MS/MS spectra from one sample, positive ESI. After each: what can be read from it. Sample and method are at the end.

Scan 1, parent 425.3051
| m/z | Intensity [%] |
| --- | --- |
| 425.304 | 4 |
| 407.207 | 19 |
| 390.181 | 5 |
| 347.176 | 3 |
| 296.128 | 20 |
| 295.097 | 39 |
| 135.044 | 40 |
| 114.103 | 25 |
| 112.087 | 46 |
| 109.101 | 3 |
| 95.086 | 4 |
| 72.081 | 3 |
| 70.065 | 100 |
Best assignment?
Fragments with one fitting formula: 114.103 C5H12N3+, 112.087 C5H10N3+, 70.065 C4H8N+. No confident formula. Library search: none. tR 4.0 min.

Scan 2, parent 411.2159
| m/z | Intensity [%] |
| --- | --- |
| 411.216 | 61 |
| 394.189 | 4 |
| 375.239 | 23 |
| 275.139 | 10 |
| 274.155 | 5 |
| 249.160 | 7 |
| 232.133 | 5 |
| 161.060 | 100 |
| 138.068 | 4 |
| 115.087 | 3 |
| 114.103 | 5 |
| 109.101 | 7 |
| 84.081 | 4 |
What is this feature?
Neutral losses: HCl to 375.239. Fragments with one fitting formula: 114.103 C5H12N3+, 109.101 C8H13+. Candidate ion formulas, none certain: C20H32ClN4O3+ 0.38. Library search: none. tR 4.0 min.

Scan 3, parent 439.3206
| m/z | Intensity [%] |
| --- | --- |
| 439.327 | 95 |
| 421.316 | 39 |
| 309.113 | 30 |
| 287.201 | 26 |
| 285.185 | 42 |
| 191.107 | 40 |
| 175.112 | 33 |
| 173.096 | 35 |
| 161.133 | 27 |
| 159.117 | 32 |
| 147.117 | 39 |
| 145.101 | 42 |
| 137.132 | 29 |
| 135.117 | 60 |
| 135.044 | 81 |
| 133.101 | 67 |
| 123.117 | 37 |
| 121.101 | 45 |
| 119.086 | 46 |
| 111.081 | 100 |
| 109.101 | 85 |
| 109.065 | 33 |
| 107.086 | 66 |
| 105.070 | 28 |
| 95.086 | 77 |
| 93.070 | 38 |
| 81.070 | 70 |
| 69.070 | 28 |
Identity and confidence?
Fragments with one fitting formula: 161.133 C12H17+, 159.117 C12H15+, 145.101 C11H13+, 137.132 C10H17+, 119.086 C9H11+, 111.081 C7H11O+, 109.101 C8H13+, 109.065 C7H9O+, 107.086 C8H11+, 105.070 C8H9+, 95.086 C7H11+, 93.070 C7H9+, 81.070 C6H9+, 69.070 C5H9+. No confident formula. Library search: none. tR 4.0 min.

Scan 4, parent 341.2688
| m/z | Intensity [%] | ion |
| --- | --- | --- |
| 323.260 | 25 |  |
| 305.248 | 39 | C20H33O2+ (loss of 2 H2O) |
| 287.237 | 10 | C20H31O+ (loss of 3 H2O) |
| 161.060 | 100 |  |
| 159.117 | 10 | C12H15+ |
| 149.133 | 24 | C11H17+ |
| 147.117 | 15 |  |
| 139.112 | 12 | C9H15O+ |
| 137.133 | 17 | C10H17+ |
| 135.117 | 27 |  |
| 133.101 | 15 |  |
| 125.096 | 12 | C8H13O+ |
| 123.117 | 35 |  |
| 121.101 | 32 |  |
| 119.086 | 13 | C9H11+ |
| 109.101 | 57 | C8H13+ |
| 109.065 | 11 | C7H9O+ |
| 107.086 | 33 | C8H11+ |
| 105.070 | 12 | C8H9+ |
| 97.101 | 13 | C7H13+ |
| 95.086 | 59 | C7H11+ |
| 93.070 | 23 | C7H9+ |
| 85.065 | 22 | C5H9O+ |
| 83.086 | 16 | C6H11+ |
| 81.070 | 54 | C6H9+ |
| 71.050 | 14 | C4H7O+ |
| 69.070 | 34 | C5H9+ |
| 67.055 | 15 | C5H7+ |
What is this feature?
The ion is C20H37O4+. Confidence 1.00. tR 4.0 min.

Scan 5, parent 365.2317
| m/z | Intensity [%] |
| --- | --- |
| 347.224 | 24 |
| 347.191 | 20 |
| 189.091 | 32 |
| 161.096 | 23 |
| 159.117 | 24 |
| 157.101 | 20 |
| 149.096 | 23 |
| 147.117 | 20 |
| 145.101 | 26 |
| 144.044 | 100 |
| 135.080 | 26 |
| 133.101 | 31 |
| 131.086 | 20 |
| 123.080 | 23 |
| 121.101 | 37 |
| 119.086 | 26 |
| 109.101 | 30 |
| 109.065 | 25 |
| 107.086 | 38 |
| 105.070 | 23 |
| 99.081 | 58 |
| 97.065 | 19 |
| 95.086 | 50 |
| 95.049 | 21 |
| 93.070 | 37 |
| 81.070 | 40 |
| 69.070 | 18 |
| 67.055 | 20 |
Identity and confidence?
Fragments with one fitting formula: 159.117 C12H15+, 149.096 C10H13O+, 145.101 C11H13+, 135.080 C9H11O+, 131.086 C10H11+, 123.080 C8H11O+, 119.086 C9H11+, 109.101 C8H13+, 109.065 C7H9O+, 107.086 C8H11+, 105.070 C8H9+, 99.081 C6H11O+, 97.065 C6H9O+, 95.086 C7H11+, 95.049 C6H7O+, 93.070 C7H9+, 81.070 C6H9+, 69.070 C5H9+, 67.055 C5H7+. No confident formula. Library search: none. tR 4.0 min.

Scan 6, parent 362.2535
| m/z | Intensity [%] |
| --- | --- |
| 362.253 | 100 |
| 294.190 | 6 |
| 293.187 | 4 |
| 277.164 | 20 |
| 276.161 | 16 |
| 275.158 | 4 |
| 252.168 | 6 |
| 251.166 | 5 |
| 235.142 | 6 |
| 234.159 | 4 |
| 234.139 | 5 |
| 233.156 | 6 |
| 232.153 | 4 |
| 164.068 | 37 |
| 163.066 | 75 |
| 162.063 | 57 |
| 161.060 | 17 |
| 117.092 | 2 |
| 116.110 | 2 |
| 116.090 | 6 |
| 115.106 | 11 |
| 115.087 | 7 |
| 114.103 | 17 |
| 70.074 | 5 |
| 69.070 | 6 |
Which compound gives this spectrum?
Fragments with one fitting formula: 115.087 C5H11N2O+, 114.103 C5H12N3+, 69.070 C5H9+. No confident formula. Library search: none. tR 4.0 min.

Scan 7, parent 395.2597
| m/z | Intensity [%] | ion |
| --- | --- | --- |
| 377.285 | 35 |  |
| 377.246 | 58 |  |
| 337.217 | 41 | C23H29O2+ (loss of C3H6O) |
| 285.185 | 25 | C19H25O2+ |
| 215.180 | 34 | C16H23+ |
| 191.107 | 25 | C12H15O2+ |
| 185.132 | 27 | C14H17+ |
| 175.112 | 29 | C12H15O+ |
| 173.132 | 24 | C13H17+ |
| 173.096 | 28 | C12H13O+ |
| 161.096 | 35 | C11H13O+ |
| 159.117 | 41 | C12H15+ |
| 157.101 | 29 | C12H13+ |
| 147.117 | 31 |  |
| 145.101 | 41 | C11H13+ |
| 135.080 | 24 | C9H11O+ |
| 133.101 | 44 |  |
| 131.085 | 28 | C10H11+ |
| 121.101 | 30 |  |
| 119.086 | 34 | C9H11+ |
| 109.101 | 100 | C8H13+ |
| 109.065 | 25 | C7H9O+ |
| 107.086 | 55 | C8H11+ |
| 105.070 | 24 | C8H9+ |
| 95.086 | 52 | C7H11+ |
| 93.070 | 36 | C7H9+ |
| 81.070 | 45 | C6H9+ |
| 69.070 | 28 | C5H9+ |
Which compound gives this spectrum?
Best ion formula, uncertain: C26H35O3+. Confidence 0.53. tR 4.0 min.

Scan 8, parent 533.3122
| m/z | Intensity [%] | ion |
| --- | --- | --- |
| 533.309 | 26 | C30H45O8+ (precursor) |
| 487.307 | 54 | C29H43O6+ (loss of CH2O2) |
| 469.296 | 40 | C29H41O5+ (loss of CH2O2 + H2O) |
| 451.286 | 31 | C29H39O4+ (loss of CH6O4) |
| 415.252 | 26 |  |
| 197.133 | 21 | C15H17+ |
| 187.148 | 26 | C14H19+ |
| 185.133 | 21 | C14H17+ |
| 183.117 | 25 | C14H15+ |
| 179.143 | 22 | C12H19O+ |
| 173.133 | 46 | C13H17+ |
| 171.117 | 25 | C13H15+ |
| 161.133 | 47 | C12H17+ |
| 159.117 | 24 | C12H15+ |
| 157.101 | 23 | C12H13+ |
| 147.117 | 63 |  |
| 145.101 | 27 | C11H13+ |
| 135.117 | 20 |  |
| 133.101 | 22 |  |
| 121.101 | 35 |  |
| 119.085 | 38 | C9H11+ |
| 109.101 | 24 | C8H13+ |
| 107.086 | 100 | C8H11+ |
| 105.070 | 32 | C8H9+ |
| 99.080 | 27 | C6H11O+ |
| 95.086 | 28 | C7H11+ |
| 93.070 | 39 | C7H9+ |
| 81.070 | 21 | C6H9+ |
Annotation?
C30H45O8+; most likely C30H44O8 as [M+H]+. No structure assigned. Confidence 0.76. tR 4.1 min.

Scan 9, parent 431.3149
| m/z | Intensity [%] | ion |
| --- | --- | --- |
| 431.316 | 100 | C27H43O4+ (precursor) |
| 413.316 | 4 |  |
| 175.112 | 4 | C12H15O+ |
| 171.117 | 3 | C13H15+ |
| 161.096 | 4 | C11H13O+ |
| 159.117 | 4 | C12H15+ |
| 147.117 | 4 |  |
| 145.101 | 4 | C11H13+ |
| 143.107 | 57 | C8H15O2+ |
| 133.101 | 6 |  |
| 127.112 | 4 | C8H15O+ |
| 125.096 | 43 | C8H13O+ |
| 121.101 | 5 |  |
| 119.086 | 3 | C9H11+ |
| 118.086 | 16 |  |
| 109.101 | 7 | C8H13+ |
| 107.086 | 25 | C8H11+ |
| 105.070 | 5 | C8H9+ |
| 97.101 | 14 | C7H13+ |
| 95.086 | 7 | C7H11+ |
| 93.070 | 5 | C7H9+ |
| 85.065 | 6 | C5H9O+ |
| 83.086 | 5 | C6H11+ |
| 81.070 | 11 | C6H9+ |
| 71.049 | 9 | C4H7O+ |
| 69.070 | 3 | C5H9+ |
| 69.034 | 4 | C4H5O+ |
| 55.055 | 4 | C4H7+ |
Which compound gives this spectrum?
Best ion formula, uncertain: C27H43O4+. Confidence 0.70. tR 4.1 min.

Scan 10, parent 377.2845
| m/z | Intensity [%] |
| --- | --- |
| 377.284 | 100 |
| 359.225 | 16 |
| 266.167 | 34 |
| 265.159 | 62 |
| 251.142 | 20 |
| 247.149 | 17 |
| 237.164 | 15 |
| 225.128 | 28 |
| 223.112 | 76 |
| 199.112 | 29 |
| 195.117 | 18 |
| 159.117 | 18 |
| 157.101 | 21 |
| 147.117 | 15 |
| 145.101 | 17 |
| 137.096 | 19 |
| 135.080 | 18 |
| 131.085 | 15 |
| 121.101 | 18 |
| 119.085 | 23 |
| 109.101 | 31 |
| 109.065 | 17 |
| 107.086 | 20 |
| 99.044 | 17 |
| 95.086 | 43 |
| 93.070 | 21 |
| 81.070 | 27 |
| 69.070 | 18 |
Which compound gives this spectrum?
Candidate ion formulas, none certain: C27H37O+ 0.76. Assuming C27H37O+: assigned ions: 265.159 C19H21O+, 251.142 C18H19O+, 247.149 C19H19+, 237.164 C18H21+, 225.128 C16H17O+, 223.112 C16H15O+, 199.112 C14H15O+, 195.117 C15H15+, 159.117 C12H15+, 157.101 C12H13+, 145.101 C11H13+, 137.096 C9H13O+, 135.080 C9H11O+, 131.085 C10H11+, 119.085 C9H11+, 109.101 C8H13+, 109.065 C7H9O+, 107.086 C8H11+, 95.086 C7H11+, 93.070 C7H9+, 81.070 C6H9+, 69.070 C5H9+. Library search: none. tR 4.1 min.

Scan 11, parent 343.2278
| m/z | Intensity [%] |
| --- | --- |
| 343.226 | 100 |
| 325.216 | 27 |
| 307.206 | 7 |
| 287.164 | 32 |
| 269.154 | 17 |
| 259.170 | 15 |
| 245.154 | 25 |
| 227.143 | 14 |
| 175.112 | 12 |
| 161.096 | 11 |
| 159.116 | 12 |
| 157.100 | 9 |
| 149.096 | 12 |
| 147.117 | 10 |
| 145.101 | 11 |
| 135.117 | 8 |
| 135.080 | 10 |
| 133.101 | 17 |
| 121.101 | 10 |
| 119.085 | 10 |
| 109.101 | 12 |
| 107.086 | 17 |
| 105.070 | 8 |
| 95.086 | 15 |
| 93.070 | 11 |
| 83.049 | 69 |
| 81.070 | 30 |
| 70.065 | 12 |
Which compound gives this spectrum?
Neutral losses: H2O to 325.216, 2 H2O to 307.206. Fragments with one fitting formula: 159.116 C12H15+, 149.096 C10H13O+, 145.101 C11H13+, 135.080 C9H11O+, 119.085 C9H11+, 109.101 C8H13+, 107.086 C8H11+, 105.070 C8H9+, 95.086 C7H11+, 93.070 C7H9+, 83.049 C5H7O+, 81.070 C6H9+, 70.065 C4H8N+. No confident formula. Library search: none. tR 4.2 min.

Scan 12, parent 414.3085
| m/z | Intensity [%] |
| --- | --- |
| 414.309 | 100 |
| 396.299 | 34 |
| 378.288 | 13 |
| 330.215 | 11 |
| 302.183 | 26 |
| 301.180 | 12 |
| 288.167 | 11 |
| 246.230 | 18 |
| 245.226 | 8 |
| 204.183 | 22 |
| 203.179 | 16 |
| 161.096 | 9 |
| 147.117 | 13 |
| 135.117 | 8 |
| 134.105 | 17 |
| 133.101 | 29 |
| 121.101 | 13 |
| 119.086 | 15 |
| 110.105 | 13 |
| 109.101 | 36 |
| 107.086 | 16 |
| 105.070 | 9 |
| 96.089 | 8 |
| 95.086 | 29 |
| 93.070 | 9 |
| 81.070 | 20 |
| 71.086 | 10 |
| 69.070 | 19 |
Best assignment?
The ion is C27H41O3+. What was isolated is the M+1 isotope of that ion. Confidence 0.98. tR 4.2 min.

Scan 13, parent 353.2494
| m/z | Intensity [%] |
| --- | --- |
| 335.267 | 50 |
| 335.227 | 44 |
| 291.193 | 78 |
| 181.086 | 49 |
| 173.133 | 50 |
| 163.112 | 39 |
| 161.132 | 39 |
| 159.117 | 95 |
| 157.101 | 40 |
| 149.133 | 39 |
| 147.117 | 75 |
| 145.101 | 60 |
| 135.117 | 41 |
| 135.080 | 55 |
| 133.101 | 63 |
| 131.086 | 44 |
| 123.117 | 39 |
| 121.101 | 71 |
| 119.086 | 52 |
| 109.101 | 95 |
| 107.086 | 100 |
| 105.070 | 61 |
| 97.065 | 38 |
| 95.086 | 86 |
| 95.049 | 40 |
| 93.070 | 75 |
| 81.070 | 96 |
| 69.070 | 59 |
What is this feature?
Fragments with one fitting formula: 173.133 C13H17+, 163.112 C11H15O+, 161.132 C12H17+, 159.117 C12H15+, 157.101 C12H13+, 149.133 C11H17+, 145.101 C11H13+, 135.080 C9H11O+, 131.086 C10H11+, 119.086 C9H11+, 109.101 C8H13+, 107.086 C8H11+, 105.070 C8H9+, 97.065 C6H9O+, 95.086 C7H11+, 95.049 C6H7O+, 93.070 C7H9+, 81.070 C6H9+, 69.070 C5H9+. No confident formula. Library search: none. tR 4.2 min.

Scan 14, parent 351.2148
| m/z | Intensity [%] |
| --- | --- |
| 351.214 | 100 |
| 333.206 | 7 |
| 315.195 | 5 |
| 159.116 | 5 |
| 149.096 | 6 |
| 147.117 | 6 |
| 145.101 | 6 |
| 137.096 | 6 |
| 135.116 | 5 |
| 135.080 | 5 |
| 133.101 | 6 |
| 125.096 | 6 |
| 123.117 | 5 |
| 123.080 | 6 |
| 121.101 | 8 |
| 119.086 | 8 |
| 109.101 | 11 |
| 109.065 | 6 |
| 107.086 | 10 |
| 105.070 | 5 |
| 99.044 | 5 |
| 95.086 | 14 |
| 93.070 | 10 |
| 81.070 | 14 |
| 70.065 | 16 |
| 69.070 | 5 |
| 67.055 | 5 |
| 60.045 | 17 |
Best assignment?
Fragments with one fitting formula: 149.096 C10H13O+, 145.101 C11H13+, 137.096 C9H13O+, 135.080 C9H11O+, 125.096 C8H13O+, 123.080 C8H11O+, 119.086 C9H11+, 109.101 C8H13+, 109.065 C7H9O+, 107.086 C8H11+, 105.070 C8H9+, 99.044 C5H7O2+, 95.086 C7H11+, 93.070 C7H9+, 81.070 C6H9+, 70.065 C4H8N+, 69.070 C5H9+, 67.055 C5H7+, 60.045 C2H6NO+. No confident formula. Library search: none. tR 4.2 min.

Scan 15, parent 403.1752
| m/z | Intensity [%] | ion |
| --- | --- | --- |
| 385.164 | 8 | C22H25O6+ (loss of H2O) |
| 367.154 | 7 | C22H23O5+ (loss of 2 H2O) |
| 355.154 | 8 | C21H23O5+ (loss of CH4O2) |
| 349.143 | 4 |  |
| 336.136 | 5 |  |
| 324.136 | 4 |  |
| 314.115 | 6 |  |
| 247.096 | 11 | C14H15O4+ |
| 235.096 | 4 | C13H15O4+ |
| 219.102 | 6 | C13H15O3+ |
| 217.086 | 66 | C13H13O3+ |
| 205.086 | 14 | C12H13O3+ |
| 203.106 | 17 | C13H15O2+ |
| 201.091 | 3 |  |
| 189.091 | 10 | C12H13O2+ |
| 188.083 | 6 |  |
| 179.070 | 4 | C10H11O3+ |
| 172.088 | 5 |  |
| 167.070 | 3 |  |
| 165.055 | 100 | C9H9O3+ |
| 161.096 | 7 | C11H13O+ |
| 151.075 | 78 | C9H11O2+ |
| 139.075 | 3 |  |
| 136.052 | 6 |  |
| 81.034 | 7 | C5H5O+ |
What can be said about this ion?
Tentatively Magnone a, COc1ccc(C(=O)C2COC(c3ccc(OC)c(OC)c3)C2CO)cc1OC or a related isomer (C22H26O7, [M+H]+). Likely class: Furanoid lignans. Confidence 0.52. tR 4.2 min.
Ranked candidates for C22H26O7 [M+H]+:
Magnone a, COc1ccc(C(=O)C2COC(c3ccc(OC)c(OC)c3)C2CO)cc1OC: 0.33
something else: 0.67

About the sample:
Source given for the study: environmental samples
Mass spectrometer: Q Exactive
Study design: Environmental samples from many habitats (soil, sediment, water, plants, animals) contributed to the Earth Microbiome Project were profiled by untargeted LC-MS/MS. The design is a cross-habitat survey without a single intervention; blanks and QC mixes are included.
Method: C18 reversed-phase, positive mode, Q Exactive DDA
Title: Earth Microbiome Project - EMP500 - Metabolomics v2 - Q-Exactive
